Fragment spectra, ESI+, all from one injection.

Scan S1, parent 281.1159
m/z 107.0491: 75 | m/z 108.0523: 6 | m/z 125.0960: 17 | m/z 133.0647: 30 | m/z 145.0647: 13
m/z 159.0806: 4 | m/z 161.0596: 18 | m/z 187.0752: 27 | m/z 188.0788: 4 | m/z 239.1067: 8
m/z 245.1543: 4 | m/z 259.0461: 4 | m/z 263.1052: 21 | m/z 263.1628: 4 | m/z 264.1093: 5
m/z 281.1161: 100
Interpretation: Ion formula C18H17O3+; adduct and structure open. Retention time: 2.7 min.
Fragment ions: 281.1161 C18H17O3+ precursor; 263.1052 C18H15O2+ (H2O lost); 239.1067 C16H15O2+ (C2H2O lost); 187.0752 C12H11O2+ (C6H6O lost); 161.0596 C10H9O2+ (C8H8O lost); 159.0806 C11H11O+ (C7H6O2 lost); 145.0647 C10H9O+ (C8H8O2 lost); 133.0647 C9H9O+ (C9H8O2 lost); 107.0491 C7H7O+ (C11H10O2 lost)
Structure candidates, most likely first: Enterolactone, O=C1OCC(Cc2cccc(O)c2)C1Cc1cccc(O)c1 as [M+H-H2O]+ (0.24); O=CC(=Cc1ccc(O)cc1)CC=Cc1ccc(O)cc1 as [M+H]+ (0.09); other (0.67)

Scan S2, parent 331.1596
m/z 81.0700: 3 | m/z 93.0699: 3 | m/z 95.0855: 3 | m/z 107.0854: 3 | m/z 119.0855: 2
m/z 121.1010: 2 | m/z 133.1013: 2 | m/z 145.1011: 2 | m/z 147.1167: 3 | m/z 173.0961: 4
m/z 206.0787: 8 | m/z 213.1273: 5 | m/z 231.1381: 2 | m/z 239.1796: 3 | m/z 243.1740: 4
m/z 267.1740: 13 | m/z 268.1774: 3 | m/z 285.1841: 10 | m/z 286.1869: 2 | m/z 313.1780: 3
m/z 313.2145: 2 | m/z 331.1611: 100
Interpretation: Low-mass fragments fit 147.1167 C11H15+, 133.1013 C10H13+, 119.0855 C9H11+, 107.0854 C8H11+, 95.0855 C7H11+, 93.0699 C7H9+, 81.0700 C6H9+. Retention time: 2.7 min.

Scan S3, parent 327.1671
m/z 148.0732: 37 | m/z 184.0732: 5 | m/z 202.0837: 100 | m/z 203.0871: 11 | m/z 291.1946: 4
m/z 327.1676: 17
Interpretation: Best ion formula, uncertain: C17H24N2NaO3+. Another ion of the same compound would help confirm this. Retention time: 2.7 min.
Fragment ions: 327.1676 C17H24N2NaO3+ precursor; 202.0837 C10H13NNaO2+ (C7H11NO lost); 184.0732 C10H11NNaO+ (C7H13NO2 lost); 148.0732 C7H11NNaO+ (C10H13NO2 lost)

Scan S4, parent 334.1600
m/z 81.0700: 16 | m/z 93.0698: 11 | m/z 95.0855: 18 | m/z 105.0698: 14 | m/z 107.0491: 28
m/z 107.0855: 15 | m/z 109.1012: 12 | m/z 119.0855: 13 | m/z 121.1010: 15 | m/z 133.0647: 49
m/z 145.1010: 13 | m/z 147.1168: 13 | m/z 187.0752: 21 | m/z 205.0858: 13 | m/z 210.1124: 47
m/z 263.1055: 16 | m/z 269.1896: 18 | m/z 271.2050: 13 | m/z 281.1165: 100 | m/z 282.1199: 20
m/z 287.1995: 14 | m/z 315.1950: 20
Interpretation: Likely metal adduct ion. Retention time: 2.7 min.

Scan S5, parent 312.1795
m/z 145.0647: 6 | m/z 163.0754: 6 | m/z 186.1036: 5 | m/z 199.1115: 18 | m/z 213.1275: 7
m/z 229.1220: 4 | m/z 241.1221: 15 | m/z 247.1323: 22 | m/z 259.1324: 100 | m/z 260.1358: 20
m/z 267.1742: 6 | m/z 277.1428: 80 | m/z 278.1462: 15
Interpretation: Best ion formula, uncertain: C16H26NO5+. Retention time: 2.8 min.
Fragment ions: 277.1428 C16H21O4+ (H2O + NH3 lost); 259.1324 C16H19O3+ (2 H2O + NH3 lost); 247.1323 C15H19O3+ (CH7NO2 lost); 241.1221 C16H17O2+ (H9NO3 lost); 229.1220 C15H17O2+ (CH9NO3 lost); 213.1275 C15H17O+ (CH9NO4 lost); 199.1115 C14H15O+ (C2H11NO4 lost); 163.0754 C10H11O2+ (C6H15NO3 lost); 145.0647 C10H9O+ (C6H17NO4 lost)

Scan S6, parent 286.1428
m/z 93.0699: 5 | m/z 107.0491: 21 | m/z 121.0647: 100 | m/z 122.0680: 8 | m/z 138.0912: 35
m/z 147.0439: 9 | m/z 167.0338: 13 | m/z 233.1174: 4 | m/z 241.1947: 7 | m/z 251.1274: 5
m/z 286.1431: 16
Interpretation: Tentatively 3-(4-hydroxyphenyl)-N-[2-(4-hydroxyphenyl)ethyl]propanamide, O=C(CCc1ccc(O)cc1)NCCc1ccc(O)cc1 (C17H19NO3, [M+H]+). Likely class: Phenols. Retention time: 2.8 min.
Fragment ions: 286.1431 C17H20NO3+ precursor; 233.1174 C14H17O3+ (C3H3N lost); 147.0439 C9H7O2+ (C8H13NO lost); 138.0912 C8H12NO+ (C9H8O2 lost); 121.0647 C8H9O+ (C9H11NO2 lost); 107.0491 C7H7O+ (C10H13NO2 lost); 93.0699 C7H9+ (C10H11NO3 lost)
Structure candidates for C17H19NO3 [M+H]+, most likely first: 3-(4-hydroxyphenyl)-N-[2-(4-hydroxyphenyl)ethyl]propanamide, O=C(CCc1ccc(O)cc1)NCCc1ccc(O)cc1 (0.69); other (0.31)

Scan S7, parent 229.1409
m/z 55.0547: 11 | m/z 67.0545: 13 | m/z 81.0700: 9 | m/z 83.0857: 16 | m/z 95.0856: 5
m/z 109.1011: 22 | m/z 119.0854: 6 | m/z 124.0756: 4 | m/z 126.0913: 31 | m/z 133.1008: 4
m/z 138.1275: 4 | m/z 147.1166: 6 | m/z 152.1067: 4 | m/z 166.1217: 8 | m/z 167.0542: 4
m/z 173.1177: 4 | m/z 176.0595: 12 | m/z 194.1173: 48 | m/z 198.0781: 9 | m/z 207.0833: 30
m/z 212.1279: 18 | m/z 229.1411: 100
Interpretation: Ion formula C10H22NaO4+; adduct and structure open. Another ion of the same compound would help confirm this. Retention time: 2.8 min.

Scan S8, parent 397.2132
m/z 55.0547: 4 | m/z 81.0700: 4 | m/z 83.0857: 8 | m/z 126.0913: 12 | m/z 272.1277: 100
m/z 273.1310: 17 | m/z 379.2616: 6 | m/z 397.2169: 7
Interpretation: Best ion formula, uncertain: C23H29N2O4+. Retention time: 2.8 min.
Fragment ions: 272.1277 C16H18NO3+ (C7H11NO lost); 126.0913 C7H12NO+; 83.0857 C6H11+; 81.0700 C6H9+; 55.0547 C4H7+

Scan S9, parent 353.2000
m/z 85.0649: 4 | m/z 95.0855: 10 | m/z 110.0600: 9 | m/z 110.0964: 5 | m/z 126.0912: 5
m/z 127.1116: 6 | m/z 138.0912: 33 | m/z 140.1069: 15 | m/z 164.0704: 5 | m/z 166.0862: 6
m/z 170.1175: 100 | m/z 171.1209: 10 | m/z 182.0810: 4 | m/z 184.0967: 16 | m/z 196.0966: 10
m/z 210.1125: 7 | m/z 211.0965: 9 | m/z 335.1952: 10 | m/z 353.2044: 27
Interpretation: Low-mass fragments fit 110.0964 C7H12N+, 95.0855 C7H11+. Retention time: 2.8 min.

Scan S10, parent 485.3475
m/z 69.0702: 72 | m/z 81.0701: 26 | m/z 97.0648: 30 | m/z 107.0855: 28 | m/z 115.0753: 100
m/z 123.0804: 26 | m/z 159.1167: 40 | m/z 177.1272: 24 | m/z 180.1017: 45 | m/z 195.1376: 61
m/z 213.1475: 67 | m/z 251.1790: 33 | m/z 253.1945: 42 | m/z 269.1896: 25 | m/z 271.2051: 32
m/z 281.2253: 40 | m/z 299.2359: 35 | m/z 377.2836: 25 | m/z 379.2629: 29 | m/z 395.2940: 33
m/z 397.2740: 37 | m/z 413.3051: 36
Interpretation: Low-mass fragments fit 159.1167 C12H15+, 107.0855 C8H11+, 81.0701 C6H9+, 69.0702 C5H9+. Retention time: 2.8 min.

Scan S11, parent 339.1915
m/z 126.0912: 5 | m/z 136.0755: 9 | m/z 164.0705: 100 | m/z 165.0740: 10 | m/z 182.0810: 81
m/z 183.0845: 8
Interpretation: Best ion formula, uncertain: C20H28NaO3+. Another ion of the same compound would help confirm this. Some main peaks are unassigned, so the spectrum may be mixed. Retention time: 2.8 min.

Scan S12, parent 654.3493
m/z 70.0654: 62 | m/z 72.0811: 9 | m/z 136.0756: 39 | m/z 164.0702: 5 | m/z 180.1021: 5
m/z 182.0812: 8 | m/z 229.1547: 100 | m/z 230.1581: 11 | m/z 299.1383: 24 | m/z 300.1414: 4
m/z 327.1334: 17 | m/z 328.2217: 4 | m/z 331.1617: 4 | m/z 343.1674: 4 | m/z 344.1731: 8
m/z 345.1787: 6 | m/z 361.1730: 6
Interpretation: [M+H]+ of C34H47N5O8; a weak lead is CC(C)CC(NC(=O)C1CCCN1C(=O)C(NC(=O)C(Cc1ccc(O)cc1)NC(=O)C(N)Cc1ccc(O)cc1)C(C)C)C(=O)O or something close to it. Likely class: Carboxylic acids and derivatives. Retention time: 2.8 min.
Fragment ions: 361.1730 C14H25N4O7+; 331.1617 C13H23N4O6+; 328.2217 C16H30N3O4+; 327.1334 C18H19N2O4+; 299.1383 C17H19N2O3+; 229.1547 C11H21N2O3+; 182.0812 C9H12NO3+; 180.1021 C10H14NO2+; 164.0702 C9H10NO2+; 136.0756 C8H10NO+; 72.0811 C4H10N+; 70.0654 C4H8N+
Structure candidates for C34H47N5O8 [M+H]+, most likely first: CC(C)CC(NC(=O)C1CCCN1C(=O)C(NC(=O)C(Cc1ccc(O)cc1)NC(=O)C(N)Cc1ccc(O)cc1)C(C)C)C(=O)O (0.22); CCC(C)C(NC(=O)C1CCCN1C(=O)C(NC(=O)C(Cc1ccc(O)cc1)NC(=O)C(N)Cc1ccc(O)cc1)C(C)C)C(=O)O (in silico) (0.09); other (0.69)

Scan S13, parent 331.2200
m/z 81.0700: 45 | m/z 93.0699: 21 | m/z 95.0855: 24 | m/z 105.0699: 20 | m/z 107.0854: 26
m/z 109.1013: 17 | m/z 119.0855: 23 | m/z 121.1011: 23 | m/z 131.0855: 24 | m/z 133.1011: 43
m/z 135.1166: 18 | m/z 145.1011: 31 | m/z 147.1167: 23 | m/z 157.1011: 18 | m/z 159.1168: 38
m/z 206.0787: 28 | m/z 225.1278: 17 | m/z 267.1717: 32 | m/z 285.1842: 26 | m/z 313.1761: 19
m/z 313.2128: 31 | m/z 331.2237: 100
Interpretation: Low-mass fragments fit 159.1168 C12H15+, 157.1011 C12H13+, 147.1167 C11H15+, 145.1011 C11H13+, 135.1166 C10H15+, 133.1011 C10H13+, 131.0855 C10H11+, 119.0855 C9H11+, 109.1013 C8H13+, 107.0854 C8H11+, 105.0699 C8H9+, 95.0855 C7H11+, 93.0699 C7H9+, 81.0700 C6H9+. Retention time: 2.8 min.

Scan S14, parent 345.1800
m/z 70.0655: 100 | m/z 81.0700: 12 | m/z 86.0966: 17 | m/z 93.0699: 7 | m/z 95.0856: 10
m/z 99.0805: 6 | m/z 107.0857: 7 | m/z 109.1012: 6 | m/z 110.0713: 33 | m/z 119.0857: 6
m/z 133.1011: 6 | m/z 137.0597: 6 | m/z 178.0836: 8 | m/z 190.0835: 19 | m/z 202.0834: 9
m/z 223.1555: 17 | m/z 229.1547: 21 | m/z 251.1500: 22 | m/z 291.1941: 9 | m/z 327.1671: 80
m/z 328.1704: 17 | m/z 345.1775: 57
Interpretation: Low-mass fragments fit 133.1011 C10H13+, 119.0857 C9H11+, 109.1012 C8H13+, 107.0857 C8H11+, 95.0856 C7H11+, 93.0699 C7H9+, 86.0966 C5H12N+, 81.0700 C6H9+, 70.0655 C4H8N+. Retention time: 2.8 min.

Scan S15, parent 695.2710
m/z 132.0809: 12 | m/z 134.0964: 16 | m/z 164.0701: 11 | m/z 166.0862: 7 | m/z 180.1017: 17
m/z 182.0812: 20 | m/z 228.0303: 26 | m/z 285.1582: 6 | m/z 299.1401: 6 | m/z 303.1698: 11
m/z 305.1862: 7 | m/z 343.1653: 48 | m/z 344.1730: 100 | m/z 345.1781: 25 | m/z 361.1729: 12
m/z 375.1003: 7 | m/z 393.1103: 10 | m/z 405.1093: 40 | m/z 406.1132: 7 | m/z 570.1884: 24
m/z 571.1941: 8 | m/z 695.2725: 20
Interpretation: Best ion formula, uncertain: C37H43O13+. Another ion of the same compound would help confirm this. Some main peaks are unassigned, so the spectrum may be mixed. Retention time: 2.8 min.

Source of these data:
Source: Rattus norvegicus
Instrument: Q Exactive
Material: feces
Dataset: ONR RatStudy
Tags: Sleep Deprivation
